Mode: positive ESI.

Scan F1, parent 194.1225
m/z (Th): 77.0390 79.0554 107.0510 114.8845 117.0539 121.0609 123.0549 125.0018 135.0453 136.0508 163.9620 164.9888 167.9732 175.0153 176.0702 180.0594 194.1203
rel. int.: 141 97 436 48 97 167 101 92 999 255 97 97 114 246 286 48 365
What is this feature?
Formula: undetermined. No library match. tR 24 s.

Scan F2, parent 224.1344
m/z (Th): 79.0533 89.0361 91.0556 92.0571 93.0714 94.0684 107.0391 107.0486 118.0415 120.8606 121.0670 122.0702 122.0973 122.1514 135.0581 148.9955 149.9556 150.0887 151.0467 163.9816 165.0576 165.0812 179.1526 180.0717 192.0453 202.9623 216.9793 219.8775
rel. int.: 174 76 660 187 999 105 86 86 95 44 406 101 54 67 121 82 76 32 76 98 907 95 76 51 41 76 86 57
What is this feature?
Neutral losses: C3H9N to 165.0576. Formula candidates: C9H22NO3S+, score 0.17. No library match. tR 25 s.

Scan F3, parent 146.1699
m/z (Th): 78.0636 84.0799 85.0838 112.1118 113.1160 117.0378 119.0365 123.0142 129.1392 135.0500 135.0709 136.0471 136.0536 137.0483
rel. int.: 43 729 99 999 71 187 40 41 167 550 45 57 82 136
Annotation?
Formula: undetermined. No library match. tR 33 s.

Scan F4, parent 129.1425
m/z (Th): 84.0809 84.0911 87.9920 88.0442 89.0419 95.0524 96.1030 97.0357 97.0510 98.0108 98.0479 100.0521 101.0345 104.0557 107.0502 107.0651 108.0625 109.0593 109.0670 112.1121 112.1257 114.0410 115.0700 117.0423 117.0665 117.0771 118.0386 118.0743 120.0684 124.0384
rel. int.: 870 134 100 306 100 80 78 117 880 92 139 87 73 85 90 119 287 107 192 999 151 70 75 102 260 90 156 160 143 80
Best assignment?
Formula: undetermined. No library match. tR 34 s.

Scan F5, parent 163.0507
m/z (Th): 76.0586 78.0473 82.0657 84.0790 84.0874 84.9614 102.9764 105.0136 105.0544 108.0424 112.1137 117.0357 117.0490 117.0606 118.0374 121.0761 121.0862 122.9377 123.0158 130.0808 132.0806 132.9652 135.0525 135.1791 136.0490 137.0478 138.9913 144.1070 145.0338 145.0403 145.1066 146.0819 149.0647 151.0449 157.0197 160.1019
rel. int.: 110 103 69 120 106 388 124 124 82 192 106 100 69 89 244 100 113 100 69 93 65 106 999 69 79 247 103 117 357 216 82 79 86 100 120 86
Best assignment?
Small ions: 84.0790 C5H10N+. Formula: undetermined. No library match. tR 35 s.

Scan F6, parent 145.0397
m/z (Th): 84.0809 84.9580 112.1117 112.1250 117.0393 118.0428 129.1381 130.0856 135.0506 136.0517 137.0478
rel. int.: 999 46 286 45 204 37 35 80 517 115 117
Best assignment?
Formula: undetermined. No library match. tR 36 s.

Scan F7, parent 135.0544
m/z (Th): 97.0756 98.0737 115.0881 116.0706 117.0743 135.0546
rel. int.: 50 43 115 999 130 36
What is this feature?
Formula: undetermined. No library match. tR 36 s.

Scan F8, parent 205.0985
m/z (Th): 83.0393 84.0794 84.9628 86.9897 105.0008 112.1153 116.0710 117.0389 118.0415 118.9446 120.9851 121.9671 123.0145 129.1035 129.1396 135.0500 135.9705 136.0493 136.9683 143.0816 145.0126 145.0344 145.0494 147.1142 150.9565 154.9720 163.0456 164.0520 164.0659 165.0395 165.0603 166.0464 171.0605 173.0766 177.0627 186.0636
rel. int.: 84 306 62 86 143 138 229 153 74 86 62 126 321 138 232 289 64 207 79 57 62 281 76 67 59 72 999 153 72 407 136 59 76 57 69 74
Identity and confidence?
Small ions: 116.0710 C5H10NO2+, 84.0794 C5H10N+. Formula: undetermined. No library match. tR 37 s.

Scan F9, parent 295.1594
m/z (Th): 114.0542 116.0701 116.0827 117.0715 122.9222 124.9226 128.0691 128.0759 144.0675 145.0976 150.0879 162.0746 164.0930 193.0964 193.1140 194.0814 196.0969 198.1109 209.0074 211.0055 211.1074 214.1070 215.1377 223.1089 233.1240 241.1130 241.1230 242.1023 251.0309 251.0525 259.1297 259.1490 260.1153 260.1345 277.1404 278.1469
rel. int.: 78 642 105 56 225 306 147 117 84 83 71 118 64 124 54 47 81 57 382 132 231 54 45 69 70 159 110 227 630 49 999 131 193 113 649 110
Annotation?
Neutral losses: 3 H2O to 241.1230. Small ions: 116.0701 C5H10NO2+. Formula: undetermined. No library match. tR 39 s.

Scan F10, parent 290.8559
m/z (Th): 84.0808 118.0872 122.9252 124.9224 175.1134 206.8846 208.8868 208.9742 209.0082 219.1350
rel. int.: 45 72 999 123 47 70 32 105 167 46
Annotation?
Likely inorganic or metal-containing ion. Estimated probability 0.80. tR 40 s.

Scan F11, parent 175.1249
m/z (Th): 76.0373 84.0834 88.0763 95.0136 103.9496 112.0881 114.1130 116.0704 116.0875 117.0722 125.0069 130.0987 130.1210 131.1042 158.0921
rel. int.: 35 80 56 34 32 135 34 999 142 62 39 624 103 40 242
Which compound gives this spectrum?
Formula: undetermined. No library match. tR 41 s.

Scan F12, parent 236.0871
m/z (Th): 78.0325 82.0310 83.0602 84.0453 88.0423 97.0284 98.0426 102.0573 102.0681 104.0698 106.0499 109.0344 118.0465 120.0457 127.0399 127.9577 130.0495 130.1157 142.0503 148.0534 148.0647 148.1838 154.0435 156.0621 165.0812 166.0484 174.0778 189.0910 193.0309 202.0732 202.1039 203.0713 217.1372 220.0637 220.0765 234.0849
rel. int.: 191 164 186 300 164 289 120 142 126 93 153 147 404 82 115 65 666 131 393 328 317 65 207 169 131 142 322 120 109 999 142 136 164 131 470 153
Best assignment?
Small ions: 104.0698 C4H10NO2+, 84.0453 C4H6NO+. Formula: undetermined. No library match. tR 42 s.

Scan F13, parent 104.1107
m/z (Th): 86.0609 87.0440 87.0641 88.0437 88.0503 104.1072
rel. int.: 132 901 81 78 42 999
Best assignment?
Composition C5H14NO+; not identified further. tR 44 s.

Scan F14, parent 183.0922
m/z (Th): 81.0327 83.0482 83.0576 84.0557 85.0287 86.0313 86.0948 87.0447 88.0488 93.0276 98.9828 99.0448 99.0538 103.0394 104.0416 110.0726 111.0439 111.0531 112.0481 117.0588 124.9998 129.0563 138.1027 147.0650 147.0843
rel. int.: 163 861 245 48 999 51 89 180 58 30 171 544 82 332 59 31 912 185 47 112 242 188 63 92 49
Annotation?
Formula: undetermined. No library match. tR 44 s.

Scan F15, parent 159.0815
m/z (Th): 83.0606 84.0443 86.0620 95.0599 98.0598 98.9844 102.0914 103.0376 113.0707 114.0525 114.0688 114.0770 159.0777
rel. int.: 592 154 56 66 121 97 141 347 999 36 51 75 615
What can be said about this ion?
Formula: undetermined. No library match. tR 45 s.
